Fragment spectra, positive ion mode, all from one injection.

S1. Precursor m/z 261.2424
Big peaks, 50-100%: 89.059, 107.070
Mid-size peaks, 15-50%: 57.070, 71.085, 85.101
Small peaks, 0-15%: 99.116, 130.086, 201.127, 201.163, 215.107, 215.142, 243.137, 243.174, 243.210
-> Likely 2-(2-undecoxyethoxy)ethanol, CCCCCCCCCCCOCCOCCO or a close isomer (C15H32O3, [M+H]+). Likely class: Organooxygen compounds. (p = 0.72). Retention 590 s.
Peaks:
  107.070 C4H11O3+ (loss of C11H22)
  85.101 C6H13+ (loss of C9H20O3)
  71.085 C5H11+ (loss of C10H22O3)
  57.070 C4H9+
Ranked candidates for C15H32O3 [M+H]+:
  0.72 2-(2-undecoxyethoxy)ethanol, CCCCCCCCCCCOCCOCCO
  0.28 none of these

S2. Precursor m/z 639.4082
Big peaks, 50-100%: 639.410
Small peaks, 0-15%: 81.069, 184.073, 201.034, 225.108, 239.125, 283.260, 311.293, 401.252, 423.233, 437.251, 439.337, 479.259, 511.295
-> Fragments with one fitting formula: 81.069 C6H9+. Retention 594 s.

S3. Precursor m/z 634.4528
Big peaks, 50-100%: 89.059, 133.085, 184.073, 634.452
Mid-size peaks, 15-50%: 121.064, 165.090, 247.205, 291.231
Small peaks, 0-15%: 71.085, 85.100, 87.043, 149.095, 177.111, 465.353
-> Fragments with one fitting formula: 165.090 C10H13O2+, 133.085 C6H13O3+, 121.064 C8H9O+, 89.059 C4H9O2+, 87.043 C4H7O2+, 85.100 C6H13+, 71.085 C5H11+. Often a marker: 133.085 (polyethylene glycol unit), 89.059 (polyethylene glycol unit); isomers are possible. Retention 594 s.

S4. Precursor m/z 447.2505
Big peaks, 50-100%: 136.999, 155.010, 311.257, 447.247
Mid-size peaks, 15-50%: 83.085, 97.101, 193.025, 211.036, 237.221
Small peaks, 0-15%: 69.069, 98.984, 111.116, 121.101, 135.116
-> Ion formula probably C22H40O7P+. Likely class: Glycerophospholipids. (p = 0.78). Retention 598 s.
Peaks:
  447.247 C22H40O7P+ precursor
  311.257 C19H35O3+ (loss of C3H5O4P)
  237.221 C16H29O+
  211.036 C6H12O6P+
  193.025 C6H10O5P+
  155.010 C3H8O5P+
  136.999 C3H6O4P+
  135.116 C10H15+
  121.101 C9H13+
  111.116 C8H15+
  98.984 H4O4P+
  97.101 C7H13+
  83.085 C6H11+
  69.069 C5H9+

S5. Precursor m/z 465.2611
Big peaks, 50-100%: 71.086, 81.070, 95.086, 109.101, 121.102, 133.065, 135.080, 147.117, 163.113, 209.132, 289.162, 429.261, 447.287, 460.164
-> Ion formula probably C22H42O8P+. This ion alone may not settle the call. (p = 0.75). Retention 599 s.
Peaks:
  209.132 C16H17+
  147.117 C11H15+
  135.080 C9H11O+
  133.065 C9H9O+
  121.102 C9H13+
  109.101 C8H13+
  95.086 C7H11+
  81.070 C6H9+
  71.086 C5H11+

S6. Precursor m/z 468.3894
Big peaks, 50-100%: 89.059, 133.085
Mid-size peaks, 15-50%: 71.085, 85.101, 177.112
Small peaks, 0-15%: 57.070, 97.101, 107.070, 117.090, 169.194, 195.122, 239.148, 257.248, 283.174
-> Ion C24H54NO7+, likely [M+NH4]+ of C24H50O7; structure open. Likely class: Organooxygen compounds. (p = 0.81). Retention 609 s.
Peaks:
  283.174 C12H27O7+ (loss of C12H27N)
  239.148 C10H23O6+
  195.122 C8H19O5+
  117.090 C6H13O2+
  107.070 C4H11O3+
  97.101 C7H13+
  85.101 C6H13+
  71.085 C5H11+
  57.070 C4H9+
Ranked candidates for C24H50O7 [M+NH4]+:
  0.38 Hexaethylene glycol monododecyl ether, CCCCCCCCCCCCOCCOCCOCCOCCOCCOCCO
  0.05 CCCCCCCCCCC(C)OCCOCCOCCOCCOCCOCCO (in silico)
  0.57 none of these

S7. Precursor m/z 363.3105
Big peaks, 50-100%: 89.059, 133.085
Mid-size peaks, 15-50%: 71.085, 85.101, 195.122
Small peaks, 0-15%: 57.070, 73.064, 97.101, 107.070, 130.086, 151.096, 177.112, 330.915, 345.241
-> Tentatively 3,6,9,12-Tetraoxatetracosan-1-ol, CCCCCCCCCCCCOCCOCCOCCOCCO or a related isomer (C20H42O5, [M+H]+). Likely class: Organooxygen compounds. (p = 0.56). Retention 611 s.
Peaks:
  195.122 C8H19O5+ (loss of C12H24)
  151.096 C6H15O4+
  107.070 C4H11O3+
  85.101 C6H13+
  71.085 C5H11+
  57.070 C4H9+
Ranked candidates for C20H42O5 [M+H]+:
  0.56 3,6,9,12-Tetraoxatetracosan-1-ol, CCCCCCCCCCCCOCCOCCOCCOCCO
  0.44 none of these

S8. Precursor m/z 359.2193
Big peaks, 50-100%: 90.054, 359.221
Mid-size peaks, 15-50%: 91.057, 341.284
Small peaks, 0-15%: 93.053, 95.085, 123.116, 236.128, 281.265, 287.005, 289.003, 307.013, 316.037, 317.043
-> Fragments with one fitting formula: 95.085 C7H11+, 90.054 C3H8NO2+. Retention 613 s.

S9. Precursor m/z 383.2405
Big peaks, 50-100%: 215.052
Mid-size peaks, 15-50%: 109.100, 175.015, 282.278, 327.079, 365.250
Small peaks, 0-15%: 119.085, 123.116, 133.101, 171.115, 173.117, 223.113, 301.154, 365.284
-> Fragments with one fitting formula: 173.117 C9H17O3+, 133.101 C10H13+, 119.085 C9H11+. Retention 619 s.

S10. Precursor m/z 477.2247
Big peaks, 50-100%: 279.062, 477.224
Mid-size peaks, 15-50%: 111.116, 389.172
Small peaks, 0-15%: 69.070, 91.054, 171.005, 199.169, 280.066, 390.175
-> Tentatively CC(C)C(=O)OCC(C)(C)C(OC(=O)c1ccccc1C(=O)OCc1ccccc1)C(C)C or a related isomer (C27H34O6, [M+Na]+). Likely class: Benzene and substituted derivatives. (p = 0.56). Retention 624 s.
Peaks:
  477.224 C27H34NaO6+ precursor
  389.172 C23H26NaO4+ (loss of C4H8O2)
  279.062 C15H12NaO4+ (loss of C12H22O2)
  111.116 C8H15+
  69.070 C5H9+
Ranked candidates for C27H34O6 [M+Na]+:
  0.56 CC(C)C(=O)OCC(C)(C)C(OC(=O)c1ccccc1C(=O)OCc1ccccc1)C(C)C
  0.08 CCCC(=O)OCC(C)(C)C(OC(=O)c1ccccc1C(=O)OCc1ccccc1)C(C)C
  0.03 CC(C)C(=O)OC(C(C)C)C(C)(C)COC(=O)c1ccccc1C(=O)OCc1ccccc1 (in silico)
  0.33 none of these

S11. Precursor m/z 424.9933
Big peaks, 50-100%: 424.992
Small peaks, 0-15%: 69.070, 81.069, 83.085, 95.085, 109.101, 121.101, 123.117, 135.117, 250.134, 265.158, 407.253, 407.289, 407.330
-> Fragments with one fitting formula: 135.117 C10H15+, 121.101 C9H13+, 109.101 C8H13+, 95.085 C7H11+, 83.085 C6H11+, 81.069 C6H9+, 69.070 C5H9+. Retention 625 s.

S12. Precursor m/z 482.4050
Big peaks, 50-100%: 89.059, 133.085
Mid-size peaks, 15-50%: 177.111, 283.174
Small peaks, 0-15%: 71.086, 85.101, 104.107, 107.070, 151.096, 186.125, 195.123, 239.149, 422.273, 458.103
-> Ion C25H56NO7+, likely [M+NH4]+ of C25H52O7; structure open. (p = 0.88). Retention 627 s.
Peaks:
  283.174 C12H27O7+ (loss of C13H29N)
  239.149 C10H23O6+
  151.096 C6H15O4+
  107.070 C4H11O3+
  85.101 C6H13+
  71.086 C5H11+
Ranked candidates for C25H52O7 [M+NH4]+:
  0.27 CCCCCCCCCCCCCOCCOCCOCCOCCOCCOCCO
  0.08 CCCCCCCCCCCC(C)OCCOCCOCCOCCOCCOCCO (in silico)
  0.65 none of these

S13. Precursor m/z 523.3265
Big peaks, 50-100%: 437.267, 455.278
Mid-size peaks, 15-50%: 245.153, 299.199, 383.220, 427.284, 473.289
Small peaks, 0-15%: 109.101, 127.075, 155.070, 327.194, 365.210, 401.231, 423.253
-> Ion C29H47O8+, likely [M+H]+ of C29H46O8; structure open. (p = 0.88). Retention 628 s.
Peaks:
  473.289 C28H41O6+ (loss of CH6O2)
  455.278 C28H39O5+ (loss of CH8O3)
  437.267 C28H37O4+ (loss of CH10O4)
  423.253 C27H35O4+ (loss of C2H12O4)
  299.199 C20H27O2+
  245.153 C16H21O2+
  155.070 C8H11O3+
  127.075 C7H11O2+
  109.101 C8H13+

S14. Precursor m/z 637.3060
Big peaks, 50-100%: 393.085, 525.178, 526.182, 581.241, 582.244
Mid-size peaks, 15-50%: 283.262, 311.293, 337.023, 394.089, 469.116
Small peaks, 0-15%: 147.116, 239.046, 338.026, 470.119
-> Ion formula probably C33H51O8P2+. (p = 0.58). Retention 630 s.
Peaks:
  581.241 C29H43O8P2+ (loss of C4H8)
  525.178 C25H35O8P2+ (loss of C8H16)
  469.116 C21H27O8P2+ (loss of C12H24)
  393.085 C15H23O8P2+
  337.023 C11H15O8P2+
  311.293 C20H39O2+
  283.262 C18H35O2+
  239.046 C11H12O4P+
  147.116 C11H15+
Ranked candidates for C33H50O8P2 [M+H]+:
  0.47 CC(C)(C)c1ccc(OP2(=O)OCC3(CO2)COP(=O)(Oc2ccc(C(C)(C)C)cc2C(C)(C)C)OC3)c(C(C)(C)C)c1
  0.53 none of these

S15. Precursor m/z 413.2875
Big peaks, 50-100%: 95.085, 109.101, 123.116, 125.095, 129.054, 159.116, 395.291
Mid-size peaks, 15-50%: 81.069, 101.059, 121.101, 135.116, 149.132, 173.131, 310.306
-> Fragments with one fitting formula: 173.131 C13H17+, 159.116 C12H15+, 149.132 C11H17+, 135.116 C10H15+, 129.054 C6H9O3+, 125.095 C8H13O+, 123.116 C9H15+, 121.101 C9H13+, 109.101 C8H13+, 101.059 C5H9O2+, 95.085 C7H11+, 81.069 C6H9+. Retention 632 s.

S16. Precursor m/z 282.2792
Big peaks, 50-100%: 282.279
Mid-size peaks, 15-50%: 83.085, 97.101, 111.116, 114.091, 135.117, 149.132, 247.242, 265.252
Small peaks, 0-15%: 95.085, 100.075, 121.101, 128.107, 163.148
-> Tentatively the lipid FA 18:1 amide (C18H35NO, [M+H]+). (p = 0.51). Retention 633 s.
Peaks:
  282.279 C18H36NO+ precursor
  265.252 C18H33O+ (loss of NH3)
  247.242 C18H31+ (loss of H2O + NH3)
  149.132 C11H17+ (loss of C7H19NO)
  135.117 C10H15+ (loss of C8H21NO)
  128.107 C7H14NO+ (loss of C11H22)
  121.101 C9H13+ (loss of C9H23NO)
  114.091 C6H12NO+ (loss of C12H24)
  111.116 C8H15+ (loss of C10H21NO)
  100.075 C5H10NO+ (loss of C13H26)
  97.101 C7H13+ (loss of C11H23NO)
  95.085 C7H11+ (loss of C11H25NO)
  83.085 C6H11+ (loss of C12H25NO)

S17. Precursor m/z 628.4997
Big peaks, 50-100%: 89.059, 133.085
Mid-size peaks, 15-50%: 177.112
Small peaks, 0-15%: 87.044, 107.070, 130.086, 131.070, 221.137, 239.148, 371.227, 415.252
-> Tentatively CCCCCCCCCCCCCCOCCOCCOCCOCCOCCOCCOCCOCCOCCO or a related isomer (C32H66O10, [M+NH4]+). (p = 0.65). Retention 634 s.
Peaks:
  177.112 C8H17O4+
  133.085 C6H13O3+
  107.070 C4H11O3+
  89.059 C4H9O2+
  87.044 C4H7O2+
Ranked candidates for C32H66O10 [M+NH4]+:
  0.65 CCCCCCCCCCCCCCOCCOCCOCCOCCOCCOCCOCCOCCOCCO
  0.35 none of these

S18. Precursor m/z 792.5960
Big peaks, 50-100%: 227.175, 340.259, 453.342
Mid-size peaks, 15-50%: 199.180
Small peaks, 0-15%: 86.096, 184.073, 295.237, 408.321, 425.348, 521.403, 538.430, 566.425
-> Ion formula probably C42H78N7O7+. (p = 0.61). Retention 635 s.
Peaks:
  566.425 C30H56N5O5+
  453.342 C24H45N4O4+
  425.348 C23H45N4O3+
  340.259 C18H34N3O3+
  295.237 C17H31N2O2+
  227.175 C12H23N2O2+
  199.180 C11H23N2O+
  86.096 C5H12N+
Ranked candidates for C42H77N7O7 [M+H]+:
  0.14 CC(C)CC1NC(=O)C(CC(C)C)NC(=O)C(CC(C)C)NC(=O)C(CC(C)C)NC(=O)C(CC(C)C)NC(=O)C(CC(C)C)NC(=O)C(CC(C)C)NC1=O (in silico)
  0.86 none of these

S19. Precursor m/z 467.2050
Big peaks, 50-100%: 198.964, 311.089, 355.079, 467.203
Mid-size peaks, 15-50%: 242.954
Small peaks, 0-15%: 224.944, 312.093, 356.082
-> Ranked ion formulas (unconfirmed): C19H35N2O9S+, score 0.22. Retention 635 s.

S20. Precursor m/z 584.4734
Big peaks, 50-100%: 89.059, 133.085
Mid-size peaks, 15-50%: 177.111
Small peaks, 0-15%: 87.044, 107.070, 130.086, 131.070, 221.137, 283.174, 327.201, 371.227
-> Tentatively CCCCCCCCCCCCCCOCCOCCOCCOCCOCCOCCOCCOCCO or a related isomer (C30H62O9, [M+NH4]+). Likely class: Organooxygen compounds. (p = 0.60). Retention 636 s.
Peaks:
  371.227 C16H35O9+
  177.111 C8H17O4+
  133.085 C6H13O3+
  107.070 C4H11O3+
  89.059 C4H9O2+
Ranked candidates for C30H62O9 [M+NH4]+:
  0.60 CCCCCCCCCCCCCCOCCOCCOCCOCCOCCOCCOCCOCCO
  0.40 none of these

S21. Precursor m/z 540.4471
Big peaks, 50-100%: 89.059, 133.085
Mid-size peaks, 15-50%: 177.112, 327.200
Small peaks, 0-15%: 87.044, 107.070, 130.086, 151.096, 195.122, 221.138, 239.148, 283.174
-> Tentatively CCCCCCCCCCCCCCOCCOCCOCCOCCOCCOCCOCCO or a related isomer (C28H58O8, [M+NH4]+). Likely class: Organooxygen compounds. (p = 0.60). Retention 637 s.
Peaks:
  327.200 C14H31O8+
  283.174 C12H27O7+
  239.148 C10H23O6+
  107.070 C4H11O3+
Ranked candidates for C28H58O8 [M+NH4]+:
  0.60 CCCCCCCCCCCCCCOCCOCCOCCOCCOCCOCCOCCO
  0.40 none of these

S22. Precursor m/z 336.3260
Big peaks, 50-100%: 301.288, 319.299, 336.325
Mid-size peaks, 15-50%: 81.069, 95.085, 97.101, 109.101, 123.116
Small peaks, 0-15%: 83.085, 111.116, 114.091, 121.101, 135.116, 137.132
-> Tentatively the lipid FA 22:2 amide (C22H41NO, [M+H]+). (p = 0.62). Retention 639 s.
Peaks:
  336.325 C22H42NO+ precursor
  319.299 C22H39O+ (loss of NH3)
  301.288 C22H37+ (loss of H2O + NH3)
  137.132 C10H17+ (loss of C12H25NO)
  135.116 C10H15+
  123.116 C9H15+
  121.101 C9H13+
  114.091 C6H12NO+
  111.116 C8H15+
  109.101 C8H13+
  97.101 C7H13+
  95.085 C7H11+
  83.085 C6H11+
  81.069 C6H9+

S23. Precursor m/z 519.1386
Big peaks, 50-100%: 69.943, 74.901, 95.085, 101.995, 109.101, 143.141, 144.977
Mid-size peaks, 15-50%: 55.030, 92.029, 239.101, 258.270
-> Likely siloxane background ion. This scan alone may not settle the call. (p = 0.93). Retention 640 s.

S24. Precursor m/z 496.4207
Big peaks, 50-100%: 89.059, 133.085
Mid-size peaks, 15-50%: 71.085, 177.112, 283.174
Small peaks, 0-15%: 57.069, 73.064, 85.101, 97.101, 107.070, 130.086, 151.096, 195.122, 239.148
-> Ion C26H58NO7+, likely [M+NH4]+ of C26H54O7; structure open. (p = 0.88). Retention 642 s.
Peaks:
  283.174 C12H27O7+
  239.148 C10H23O6+
  195.122 C8H19O5+
  107.070 C4H11O3+
  97.101 C7H13+
  85.101 C6H13+
  71.085 C5H11+
  57.069 C4H9+
Ranked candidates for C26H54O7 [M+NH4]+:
  0.30 3,6,9,12,15,18-Hexaoxadotriacontan-1-ol, CCCCCCCCCCCCCCOCCOCCOCCOCCOCCOCCO
  0.07 CCCCCCCCCCCCC(C)OCCOCCOCCOCCOCCOCCO (in silico)
  0.63 none of these

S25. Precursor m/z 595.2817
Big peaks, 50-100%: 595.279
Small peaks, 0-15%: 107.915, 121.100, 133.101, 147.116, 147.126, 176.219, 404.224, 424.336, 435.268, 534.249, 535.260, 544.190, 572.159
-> Precursor loses C2H4O2 to 535.260. Fragments with one fitting formula: 133.101 C10H13+, 121.100 C9H13+. Retention 643 s.

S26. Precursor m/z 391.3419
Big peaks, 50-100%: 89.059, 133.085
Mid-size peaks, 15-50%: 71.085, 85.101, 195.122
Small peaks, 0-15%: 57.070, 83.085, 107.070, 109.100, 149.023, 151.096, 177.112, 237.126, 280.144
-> Tentatively 2-[2-[2-(2-tetradecoxyethoxy)ethoxy]ethoxy]ethanol, CCCCCCCCCCCCCCOCCOCCOCCOCCO or a related isomer (C22H46O5, [M+H]+). (p = 0.61). Retention 644 s.
Peaks:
  195.122 C8H19O5+ (loss of C14H28)
  151.096 C6H15O4+
  109.100 C8H13+
  107.070 C4H11O3+
  85.101 C6H13+
  83.085 C6H11+
  71.085 C5H11+
  57.070 C4H9+
Ranked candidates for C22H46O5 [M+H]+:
  0.61 2-[2-[2-(2-tetradecoxyethoxy)ethoxy]ethoxy]ethanol, CCCCCCCCCCCCCCOCCOCCOCCOCCO
  0.39 none of these

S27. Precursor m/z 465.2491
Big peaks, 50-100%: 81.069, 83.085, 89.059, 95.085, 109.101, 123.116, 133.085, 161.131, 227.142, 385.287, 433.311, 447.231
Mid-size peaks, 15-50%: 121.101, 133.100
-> Ion C20H42NaO8S+, likely [M+Na]+ of C20H42O8S; structure open. This scan alone may not settle the call. (p = 0.72). Retention 646 s.
Peaks:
  227.142 C16H19O+
  161.131 C12H17+
  133.100 C10H13+
  133.085 C6H13O3+
  123.116 C9H15+
  121.101 C9H13+
  109.101 C8H13+
  95.085 C7H11+
  89.059 C4H9O2+
  83.085 C6H11+
  81.069 C6H9+
Ranked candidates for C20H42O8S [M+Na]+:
  0.17 CCCCCCCCCCCCOCCOCCOCCOCCOS(=O)(=O)O
  0.83 none of these

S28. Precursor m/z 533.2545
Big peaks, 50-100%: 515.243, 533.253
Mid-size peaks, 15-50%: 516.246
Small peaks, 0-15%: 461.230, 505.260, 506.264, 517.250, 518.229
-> Ion formula probably C33H33N4O3+. (p = 0.60). Retention 647 s.
Peaks:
  533.253 C33H33N4O3+ precursor
  515.243 C33H31N4O2+ (loss of H2O)

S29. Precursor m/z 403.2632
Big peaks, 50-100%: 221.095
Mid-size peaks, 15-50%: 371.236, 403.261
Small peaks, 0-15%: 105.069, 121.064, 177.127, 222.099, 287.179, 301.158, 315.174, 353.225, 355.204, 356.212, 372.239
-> Ion formula probably C28H35O2+. (p = 0.61). Retention 649 s.
Peaks:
  403.261 C28H35O2+ precursor
  371.236 C27H31O+ (loss of CH4O)
  355.204 C26H27O+ (loss of C2H8O)
  315.174 C23H23O+ (loss of C5H12O)
  301.158 C22H21O+ (loss of C6H14O)
  287.179 C22H23+ (loss of C6H12O2)
  221.095 C16H13O+ (loss of C12H22O)
  177.127 C12H17O+
  121.064 C8H9O+

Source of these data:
Source given for the study: environmental samples
Acquired on: LTQ Orbitrap Elite
Method: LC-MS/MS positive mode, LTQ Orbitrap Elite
Setting: surf zone
Extract: PPL solid-phase extraction
Material: seawater or river water
Site: Imperial Beach
Latitude and longitude as deposited: 32.58 N, 117.13 W
Study: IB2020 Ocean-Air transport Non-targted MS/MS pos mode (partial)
